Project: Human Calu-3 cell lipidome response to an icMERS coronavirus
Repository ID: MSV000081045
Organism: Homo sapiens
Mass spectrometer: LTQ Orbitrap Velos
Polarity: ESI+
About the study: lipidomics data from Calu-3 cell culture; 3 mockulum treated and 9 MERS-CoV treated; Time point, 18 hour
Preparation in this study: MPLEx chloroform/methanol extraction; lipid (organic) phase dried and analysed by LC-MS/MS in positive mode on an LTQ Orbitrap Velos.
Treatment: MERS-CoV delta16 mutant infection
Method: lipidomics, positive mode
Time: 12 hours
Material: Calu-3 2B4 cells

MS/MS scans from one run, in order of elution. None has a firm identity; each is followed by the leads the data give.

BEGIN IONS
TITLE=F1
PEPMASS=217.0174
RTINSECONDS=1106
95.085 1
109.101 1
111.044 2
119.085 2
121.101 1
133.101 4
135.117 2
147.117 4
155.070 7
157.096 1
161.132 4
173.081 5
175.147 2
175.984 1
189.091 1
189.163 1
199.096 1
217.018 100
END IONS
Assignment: No formula scored well. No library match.

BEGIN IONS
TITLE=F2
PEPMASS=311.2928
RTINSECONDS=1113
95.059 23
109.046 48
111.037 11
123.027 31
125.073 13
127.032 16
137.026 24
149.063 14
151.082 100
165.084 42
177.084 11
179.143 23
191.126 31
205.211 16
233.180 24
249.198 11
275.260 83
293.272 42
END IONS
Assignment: Tentative composition C20H39O2+. Some main peaks are unassigned, so the spectrum may be mixed.

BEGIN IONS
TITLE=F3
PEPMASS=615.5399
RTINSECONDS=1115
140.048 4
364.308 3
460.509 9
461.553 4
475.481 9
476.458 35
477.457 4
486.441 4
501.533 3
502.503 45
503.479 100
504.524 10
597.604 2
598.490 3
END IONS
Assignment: Reads as inorganic or metal-containing ion. A better scan would help confirm this. Confidence 0.78.

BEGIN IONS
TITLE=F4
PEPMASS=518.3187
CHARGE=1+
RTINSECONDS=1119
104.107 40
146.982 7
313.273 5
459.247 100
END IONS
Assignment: Probably LPC 16:0, C24H50NO7P, as [M+Na]+. Confidence 0.73.
Peak assignments: m/z 104.107 C5H14NO+; m/z 146.982 C2H5NaO4P+; m/z 313.273 C19H37O3+; m/z 459.247 C21H41NaO7P+

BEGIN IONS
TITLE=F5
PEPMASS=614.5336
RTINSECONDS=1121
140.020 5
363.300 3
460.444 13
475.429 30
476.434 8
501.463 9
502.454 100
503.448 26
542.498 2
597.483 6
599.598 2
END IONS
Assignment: Reads as inorganic or metal-containing ion. A better scan would help confirm this. Confidence 0.78.

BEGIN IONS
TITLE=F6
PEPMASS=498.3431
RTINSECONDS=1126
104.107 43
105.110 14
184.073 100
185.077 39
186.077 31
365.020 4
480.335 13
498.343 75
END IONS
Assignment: Tentative composition C24H51NO7P+. What was isolated is the M+2 isotope of that ion. Confidence 0.80.

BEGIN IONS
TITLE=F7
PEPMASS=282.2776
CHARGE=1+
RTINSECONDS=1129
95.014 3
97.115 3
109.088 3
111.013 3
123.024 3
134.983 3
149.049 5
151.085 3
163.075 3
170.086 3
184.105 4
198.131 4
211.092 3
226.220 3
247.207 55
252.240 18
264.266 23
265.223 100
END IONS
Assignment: Tentative composition C18H36NO+. Some main peaks are unassigned, so the spectrum may be mixed.

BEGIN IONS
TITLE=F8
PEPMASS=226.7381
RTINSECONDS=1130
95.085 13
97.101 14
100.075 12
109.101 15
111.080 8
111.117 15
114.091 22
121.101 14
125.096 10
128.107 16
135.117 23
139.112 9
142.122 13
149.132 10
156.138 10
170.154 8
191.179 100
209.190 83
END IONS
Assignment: No formula scored well. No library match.

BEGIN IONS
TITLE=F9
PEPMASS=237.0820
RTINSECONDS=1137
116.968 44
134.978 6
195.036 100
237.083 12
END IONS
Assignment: Likely calcium adduct ion: CaC8H21O3S+. Confidence 0.93.

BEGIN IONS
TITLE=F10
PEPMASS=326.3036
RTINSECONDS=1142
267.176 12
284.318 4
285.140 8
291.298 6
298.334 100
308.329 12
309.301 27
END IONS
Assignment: Tentative composition C20H40NO2+. A better scan would help confirm this. Some main peaks are unassigned, so the spectrum may be mixed.

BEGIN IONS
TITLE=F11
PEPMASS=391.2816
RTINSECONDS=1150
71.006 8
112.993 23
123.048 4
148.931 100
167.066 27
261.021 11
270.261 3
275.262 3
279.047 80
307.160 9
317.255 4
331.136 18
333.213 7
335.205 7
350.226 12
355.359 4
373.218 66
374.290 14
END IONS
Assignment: Tentative composition C24H39O4+. A better scan would help confirm this. Some main peaks are unassigned, so the spectrum may be mixed.

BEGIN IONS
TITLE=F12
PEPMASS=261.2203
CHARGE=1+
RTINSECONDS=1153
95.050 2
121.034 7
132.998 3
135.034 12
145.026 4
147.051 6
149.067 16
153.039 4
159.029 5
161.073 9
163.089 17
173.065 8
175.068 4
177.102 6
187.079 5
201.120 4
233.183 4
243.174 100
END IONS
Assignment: Tentative composition C18H29O+. A better scan would help confirm this. Some main peaks are unassigned, so the spectrum may be mixed.

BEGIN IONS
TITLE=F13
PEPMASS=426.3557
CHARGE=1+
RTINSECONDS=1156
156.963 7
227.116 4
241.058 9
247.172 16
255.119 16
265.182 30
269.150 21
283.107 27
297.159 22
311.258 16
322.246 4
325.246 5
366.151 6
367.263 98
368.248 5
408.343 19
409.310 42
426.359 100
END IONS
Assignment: Tentative composition C25H48NO4+. Some main peaks are unassigned, so the spectrum may be mixed.

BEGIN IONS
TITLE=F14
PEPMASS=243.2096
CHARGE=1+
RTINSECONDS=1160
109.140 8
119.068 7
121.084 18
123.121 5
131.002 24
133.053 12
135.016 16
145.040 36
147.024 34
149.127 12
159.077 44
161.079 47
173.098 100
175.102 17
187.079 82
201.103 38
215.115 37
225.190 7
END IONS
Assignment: Composition C18H27+; not identified further. A better scan would help confirm this. Some main peaks are unassigned, so the spectrum may be mixed.

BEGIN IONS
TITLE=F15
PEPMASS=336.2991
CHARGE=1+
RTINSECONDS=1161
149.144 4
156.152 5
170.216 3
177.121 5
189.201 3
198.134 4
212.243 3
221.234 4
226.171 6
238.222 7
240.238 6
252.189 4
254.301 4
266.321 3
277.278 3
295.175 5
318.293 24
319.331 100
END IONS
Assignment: Tentative composition C20H38N3O+. A better scan would help confirm this. Some main peaks are unassigned, so the spectrum may be mixed.

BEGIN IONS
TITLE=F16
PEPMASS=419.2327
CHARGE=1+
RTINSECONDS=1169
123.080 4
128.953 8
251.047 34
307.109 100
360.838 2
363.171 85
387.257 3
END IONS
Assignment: Tentatively CC(C)(C)c1ccc(OP(=O)(O)Oc2ccccc2C(C)(C)C)c(C(C)(C)C)c1 or a related isomer (C24H35O4P, [M+H]+). Class: Organic phosphoric acids and derivatives. Confidence 0.50.
Ranked candidates for C24H35O4P [M+H]+: CC(C)(C)c1ccc(OP(=O)(O)Oc2ccccc2C(C)(C)C)c(C(C)(C)C)c1, p=0.13; CC(C)(C)c1ccc(OP(=O)(O)Oc2ccc(C(C)(C)C)cc2C(C)(C)C)cc1 (in silico), p=0.05; not listed, p=0.82
Peak assignments: m/z 251.047 C12H12O4P+; m/z 307.109 C16H20O4P+; m/z 363.171 C20H28O4P+

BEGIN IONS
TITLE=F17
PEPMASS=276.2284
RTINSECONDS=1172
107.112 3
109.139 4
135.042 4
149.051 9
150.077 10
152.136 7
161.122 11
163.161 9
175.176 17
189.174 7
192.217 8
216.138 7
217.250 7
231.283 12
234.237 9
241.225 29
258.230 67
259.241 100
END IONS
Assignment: Composition C16H31NNaO+; not identified further. This ion alone may not settle the call. Some main peaks are unassigned, so the spectrum may be mixed.

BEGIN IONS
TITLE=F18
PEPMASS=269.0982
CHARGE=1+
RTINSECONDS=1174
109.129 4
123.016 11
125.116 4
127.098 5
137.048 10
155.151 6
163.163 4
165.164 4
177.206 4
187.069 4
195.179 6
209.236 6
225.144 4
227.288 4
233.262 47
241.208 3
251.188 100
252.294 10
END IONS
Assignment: Tentative composition C17H17OS+. A better scan would help confirm this. Some main peaks are unassigned, so the spectrum may be mixed.

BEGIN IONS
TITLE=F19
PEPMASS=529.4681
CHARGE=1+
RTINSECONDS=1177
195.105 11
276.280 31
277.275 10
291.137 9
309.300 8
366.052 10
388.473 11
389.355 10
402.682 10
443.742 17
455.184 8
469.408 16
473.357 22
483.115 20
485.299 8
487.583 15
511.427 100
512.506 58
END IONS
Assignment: Tentative composition C32H62N2NaO2+. This ion alone may not settle the call. Some main peaks are unassigned, so the spectrum may be mixed.

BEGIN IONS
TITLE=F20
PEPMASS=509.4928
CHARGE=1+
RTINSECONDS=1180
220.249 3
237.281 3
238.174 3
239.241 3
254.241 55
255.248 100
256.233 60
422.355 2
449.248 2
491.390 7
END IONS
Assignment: Tentative composition C32H63N2O2+. What was isolated is the M+2 isotope of that ion.

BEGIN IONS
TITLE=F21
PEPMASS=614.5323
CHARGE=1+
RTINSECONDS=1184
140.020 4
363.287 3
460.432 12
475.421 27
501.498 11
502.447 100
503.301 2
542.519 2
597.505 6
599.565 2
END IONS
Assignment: Tentative composition C36H72NO6+. A better scan would help confirm this. Confidence 0.70.
Peak assignments: m/z 502.447 C29H60NO5+

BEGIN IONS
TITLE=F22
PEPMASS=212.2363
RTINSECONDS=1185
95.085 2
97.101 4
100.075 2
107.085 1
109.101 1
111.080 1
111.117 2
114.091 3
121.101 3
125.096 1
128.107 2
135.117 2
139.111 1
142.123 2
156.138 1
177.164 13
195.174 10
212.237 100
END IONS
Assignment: Fragments with one fitting formula: 111.117 C8H15+, 97.101 C7H13+. No formula scored well. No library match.

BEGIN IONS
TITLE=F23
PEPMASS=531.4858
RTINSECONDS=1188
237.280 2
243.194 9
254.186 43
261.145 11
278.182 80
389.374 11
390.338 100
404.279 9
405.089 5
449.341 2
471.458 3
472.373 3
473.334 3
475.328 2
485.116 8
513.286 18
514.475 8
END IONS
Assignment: Tentative composition C34H63N2O2+. A better scan would help confirm this. Some main peaks are unassigned, so the spectrum may be mixed.

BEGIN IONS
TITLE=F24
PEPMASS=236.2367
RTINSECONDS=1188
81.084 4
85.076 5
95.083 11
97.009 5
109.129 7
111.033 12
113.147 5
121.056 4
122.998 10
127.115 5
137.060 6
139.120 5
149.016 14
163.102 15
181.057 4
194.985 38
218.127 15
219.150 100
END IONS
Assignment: Tentative composition C16H30N+. A better scan would help confirm this. Some main peaks are unassigned, so the spectrum may be mixed.

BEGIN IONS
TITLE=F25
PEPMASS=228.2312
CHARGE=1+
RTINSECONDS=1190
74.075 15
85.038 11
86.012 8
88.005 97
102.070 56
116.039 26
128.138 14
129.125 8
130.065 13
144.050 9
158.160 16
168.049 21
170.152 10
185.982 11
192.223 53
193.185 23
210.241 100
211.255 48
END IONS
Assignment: Tentative composition C14H30NO+. Some main peaks are unassigned, so the spectrum may be mixed.
